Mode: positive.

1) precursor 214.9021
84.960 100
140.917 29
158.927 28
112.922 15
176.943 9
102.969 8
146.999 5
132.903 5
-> Reads as inorganic or metal-containing ion. Retention 0.6 min.

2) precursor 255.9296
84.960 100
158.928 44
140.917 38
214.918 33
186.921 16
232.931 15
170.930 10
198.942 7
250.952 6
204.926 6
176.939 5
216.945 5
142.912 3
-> Reads as inorganic or metal-containing ion. Retention 0.7 min.

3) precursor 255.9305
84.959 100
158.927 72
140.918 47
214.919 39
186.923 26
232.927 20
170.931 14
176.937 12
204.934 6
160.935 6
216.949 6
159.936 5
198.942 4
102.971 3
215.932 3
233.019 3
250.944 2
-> Reads as inorganic or metal-containing ion. Retention 0.7 min.

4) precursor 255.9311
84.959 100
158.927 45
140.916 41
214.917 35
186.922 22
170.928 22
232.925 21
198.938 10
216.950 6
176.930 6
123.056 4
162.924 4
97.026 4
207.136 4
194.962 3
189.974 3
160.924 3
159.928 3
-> Reads as inorganic or metal-containing ion. Retention 0.7 min.

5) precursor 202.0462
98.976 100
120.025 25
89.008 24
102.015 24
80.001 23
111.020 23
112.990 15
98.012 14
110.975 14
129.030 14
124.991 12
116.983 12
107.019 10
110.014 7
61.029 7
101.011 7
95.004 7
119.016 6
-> Probably not a sample metabolite as such: calcium adduct ion, CaC5H15O4Na+. Retention 0.8 min.

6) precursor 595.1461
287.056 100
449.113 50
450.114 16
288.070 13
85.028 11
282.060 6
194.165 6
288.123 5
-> C30H27O13+; most likely C30H26O13 as [M+H]+. No structure assigned. Likely class: Flavonoids. Retention 5.1 min.
Chance of each structure for C30H26O13 [M+H]+: Tiliroside, O=C(C=Cc1ccc(O)cc1)OCC1OC(Oc2c(-c3ccc(O)cc3)oc3cc(O)cc(O)c3c2=O)C(O)C(O)C1O (0.10) | buddlenoid A, O=C(C=Cc1ccc(O)cc1)OCC1OC(Oc2cc(O)c3c(=O)c(O)c(-c4ccc(O)cc4)oc3c2)C(O)C(O)C1O (0.05) | O=C(C=Cc1ccc(O)cc1)OCC1OC(Oc2cc3c(O)cc(=O)cc-3oc2-c2ccc(O)c(O)c2)C(O)C(O)C1O (0.04) | 7-O-(4-Hydroxycinnamoyl) astragalin, O=C(C=Cc1ccc(O)cc1)Oc1cc(O)c2c(=O)c(OC3OC(CO)C(O)C(O)C3O)c(-c3ccc(O)cc3)oc2c1 (0.03) | other (0.78)
Peak assignments: 85.028 C4H5O2+ | 287.056 C15H11O6+ | 449.113 C21H21O11+

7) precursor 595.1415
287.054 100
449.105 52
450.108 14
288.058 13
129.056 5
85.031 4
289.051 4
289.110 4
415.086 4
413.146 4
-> C30H27O13+; most likely C30H26O13 as [M+H]+. No structure assigned. Likely class: Flavonoids. Retention 5.2 min.
Chance of each structure for C30H26O13 [M+H]+: Tiliroside, O=C(C=Cc1ccc(O)cc1)OCC1OC(Oc2c(-c3ccc(O)cc3)oc3cc(O)cc(O)c3c2=O)C(O)C(O)C1O (0.10) | buddlenoid A, O=C(C=Cc1ccc(O)cc1)OCC1OC(Oc2cc(O)c3c(=O)c(O)c(-c4ccc(O)cc4)oc3c2)C(O)C(O)C1O (0.05) | O=C(C=Cc1ccc(O)cc1)OCC1OC(Oc2cc3c(O)cc(=O)cc-3oc2-c2ccc(O)c(O)c2)C(O)C(O)C1O (0.04) | 7-O-(4-Hydroxycinnamoyl) astragalin, O=C(C=Cc1ccc(O)cc1)Oc1cc(O)c2c(=O)c(OC3OC(CO)C(O)C(O)C3O)c(-c3ccc(O)cc3)oc2c1 (0.03) | other (0.78)
Peak assignments: 129.056 C6H9O3+ | 287.054 C15H11O6+

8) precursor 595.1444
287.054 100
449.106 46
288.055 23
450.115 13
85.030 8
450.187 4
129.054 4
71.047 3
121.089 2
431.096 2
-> C30H27O13+; most likely C30H26O13 as [M+H]+. No structure assigned. Likely class: Flavonoids. Retention 5.3 min.
Chance of each structure for C30H26O13 [M+H]+: Tiliroside, O=C(C=Cc1ccc(O)cc1)OCC1OC(Oc2c(-c3ccc(O)cc3)oc3cc(O)cc(O)c3c2=O)C(O)C(O)C1O (0.10) | buddlenoid A, O=C(C=Cc1ccc(O)cc1)OCC1OC(Oc2cc(O)c3c(=O)c(O)c(-c4ccc(O)cc4)oc3c2)C(O)C(O)C1O (0.05) | O=C(C=Cc1ccc(O)cc1)OCC1OC(Oc2cc3c(O)cc(=O)cc-3oc2-c2ccc(O)c(O)c2)C(O)C(O)C1O (0.04) | 7-O-(4-Hydroxycinnamoyl) astragalin, O=C(C=Cc1ccc(O)cc1)Oc1cc(O)c2c(=O)c(OC3OC(CO)C(O)C(O)C3O)c(-c3ccc(O)cc3)oc2c1 (0.03) | other (0.78)
Peak assignments: 85.030 C4H5O2+ | 287.054 C15H11O6+

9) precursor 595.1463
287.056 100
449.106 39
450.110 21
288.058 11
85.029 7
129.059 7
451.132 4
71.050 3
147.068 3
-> C30H27O13+; most likely C30H26O13 as [M+H]+. No structure assigned. Likely class: Flavonoids. Retention 5.4 min.
Chance of each structure for C30H26O13 [M+H]+: Tiliroside, O=C(C=Cc1ccc(O)cc1)OCC1OC(Oc2c(-c3ccc(O)cc3)oc3cc(O)cc(O)c3c2=O)C(O)C(O)C1O (0.10) | buddlenoid A, O=C(C=Cc1ccc(O)cc1)OCC1OC(Oc2cc(O)c3c(=O)c(O)c(-c4ccc(O)cc4)oc3c2)C(O)C(O)C1O (0.05) | O=C(C=Cc1ccc(O)cc1)OCC1OC(Oc2cc3c(O)cc(=O)cc-3oc2-c2ccc(O)c(O)c2)C(O)C(O)C1O (0.04) | 7-O-(4-Hydroxycinnamoyl) astragalin, O=C(C=Cc1ccc(O)cc1)Oc1cc(O)c2c(=O)c(OC3OC(CO)C(O)C(O)C3O)c(-c3ccc(O)cc3)oc2c1 (0.03) | other (0.78)
Peak assignments: 85.029 C4H5O2+ | 287.056 C15H11O6+

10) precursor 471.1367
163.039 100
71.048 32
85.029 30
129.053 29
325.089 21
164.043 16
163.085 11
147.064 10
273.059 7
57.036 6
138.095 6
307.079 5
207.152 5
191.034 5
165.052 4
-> Reads as metal adduct ion. Retention 5.6 min.

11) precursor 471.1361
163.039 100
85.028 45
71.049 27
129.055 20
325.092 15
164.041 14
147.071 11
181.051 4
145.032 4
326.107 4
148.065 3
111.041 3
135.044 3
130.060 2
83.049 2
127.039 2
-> Reads as metal adduct ion. Retention 5.7 min.

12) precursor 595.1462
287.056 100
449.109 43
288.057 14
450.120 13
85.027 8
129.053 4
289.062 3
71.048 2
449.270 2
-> C30H27O13+; most likely C30H26O13 as [M+H]+. No structure assigned. Likely class: Flavonoids. Retention 5.7 min.
Chance of each structure for C30H26O13 [M+H]+: Tiliroside, O=C(C=Cc1ccc(O)cc1)OCC1OC(Oc2c(-c3ccc(O)cc3)oc3cc(O)cc(O)c3c2=O)C(O)C(O)C1O (0.10) | buddlenoid A, O=C(C=Cc1ccc(O)cc1)OCC1OC(Oc2cc(O)c3c(=O)c(O)c(-c4ccc(O)cc4)oc3c2)C(O)C(O)C1O (0.05) | O=C(C=Cc1ccc(O)cc1)OCC1OC(Oc2cc3c(O)cc(=O)cc-3oc2-c2ccc(O)c(O)c2)C(O)C(O)C1O (0.04) | 7-O-(4-Hydroxycinnamoyl) astragalin, O=C(C=Cc1ccc(O)cc1)Oc1cc(O)c2c(=O)c(OC3OC(CO)C(O)C(O)C3O)c(-c3ccc(O)cc3)oc2c1 (0.03) | other (0.78)
Peak assignments: 85.027 C4H5O2+ | 287.056 C15H11O6+ | 449.109 C21H21O11+

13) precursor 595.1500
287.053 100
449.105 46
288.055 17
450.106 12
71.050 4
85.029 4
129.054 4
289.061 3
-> C30H27O13+; most likely C30H26O13 as [M+H]+. No structure assigned. Likely class: Flavonoids. Retention 5.7 min.
Chance of each structure for C30H26O13 [M+H]+: Tiliroside, O=C(C=Cc1ccc(O)cc1)OCC1OC(Oc2c(-c3ccc(O)cc3)oc3cc(O)cc(O)c3c2=O)C(O)C(O)C1O (0.10) | buddlenoid A, O=C(C=Cc1ccc(O)cc1)OCC1OC(Oc2cc(O)c3c(=O)c(O)c(-c4ccc(O)cc4)oc3c2)C(O)C(O)C1O (0.05) | O=C(C=Cc1ccc(O)cc1)OCC1OC(Oc2cc3c(O)cc(=O)cc-3oc2-c2ccc(O)c(O)c2)C(O)C(O)C1O (0.04) | 7-O-(4-Hydroxycinnamoyl) astragalin, O=C(C=Cc1ccc(O)cc1)Oc1cc(O)c2c(=O)c(OC3OC(CO)C(O)C(O)C3O)c(-c3ccc(O)cc3)oc2c1 (0.03) | other (0.78)
Peak assignments: 287.053 C15H11O6+

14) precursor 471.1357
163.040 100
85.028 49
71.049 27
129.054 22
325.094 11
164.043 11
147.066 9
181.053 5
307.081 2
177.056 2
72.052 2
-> Reads as metal adduct ion. Retention 5.8 min.

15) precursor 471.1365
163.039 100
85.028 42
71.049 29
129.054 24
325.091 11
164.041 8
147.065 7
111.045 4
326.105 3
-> Reads as metal adduct ion. Retention 5.8 min.

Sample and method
Species: Eremophila linearis
Instrument: micrOTOF-Q II
Sample metadata: setting: eremean; phylogenetic clade: h; material: leaf extract
Title: Plant tribe Myoporeae: 291 species and subspecies
